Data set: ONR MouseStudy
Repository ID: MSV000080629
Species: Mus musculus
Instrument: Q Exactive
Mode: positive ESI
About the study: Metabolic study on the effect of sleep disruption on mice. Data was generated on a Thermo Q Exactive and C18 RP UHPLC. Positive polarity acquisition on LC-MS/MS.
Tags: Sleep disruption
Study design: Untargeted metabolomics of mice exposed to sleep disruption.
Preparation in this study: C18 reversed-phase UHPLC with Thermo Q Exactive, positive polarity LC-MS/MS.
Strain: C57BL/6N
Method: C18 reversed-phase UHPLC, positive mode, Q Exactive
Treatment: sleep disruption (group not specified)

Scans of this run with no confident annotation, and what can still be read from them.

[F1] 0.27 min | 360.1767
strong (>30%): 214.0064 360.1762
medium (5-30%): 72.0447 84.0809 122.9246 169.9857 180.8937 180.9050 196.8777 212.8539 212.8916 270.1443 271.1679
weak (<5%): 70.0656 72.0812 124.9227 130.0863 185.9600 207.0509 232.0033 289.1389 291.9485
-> Best ion formula, uncertain: C15H26N3O7+. This spectrum alone may not be enough to confirm it. Some main peaks are unassigned, so the spectrum may be mixed.

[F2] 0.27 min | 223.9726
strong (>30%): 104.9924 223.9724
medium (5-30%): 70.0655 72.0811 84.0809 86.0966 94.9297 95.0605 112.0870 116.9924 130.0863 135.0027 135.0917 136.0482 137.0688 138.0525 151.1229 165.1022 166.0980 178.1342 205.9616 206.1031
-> Losses from the precursor: C5H7NO3 to 94.9297.

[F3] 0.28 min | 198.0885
strong (>30%): 70.0655 [C4H8N+] 85.0762 [C4H9N2+] 86.0965 [C5H12N+] 110.0713 [C5H8N3+ histidine immonium] 138.0524 139.0865 [C7H11N2O+] 152.0815 [C7H10N3O+] 153.0636 180.0637 181.0582 198.0857 [C8H12N3O3+ (precursor)]
medium (5-30%): 72.0811 [C4H10N+] 84.0810 [C5H10N+] 109.0761 [C6H9N2+] 114.0913 [C6H12NO+] 123.0916 [C7H11N2+] 137.1074 138.0656 [C6H8N3O+] 139.0155 152.0693 155.0796 156.0767 [C6H10N3O2+]
-> Likely N-Acetylhistidine, CC(=O)NC(Cc1cnc[nH]1)C(=O)O (C8H11N3O3, [M+H]+). Class: Carboxylic acids and derivatives. This scan alone may not settle the call. Estimated probability 0.75.
Structure candidates for C8H11N3O3 [M+H]+, most likely first: 75% N-Acetylhistidine, CC(=O)NC(Cc1cnc[nH]1)C(=O)O; 3% 2-acetamido-3-(1H-imidazol-2-yl)propanoic acid, CC(=O)NC(Cc1ncc[nH]1)C(=O)O (in silico); 22% something else
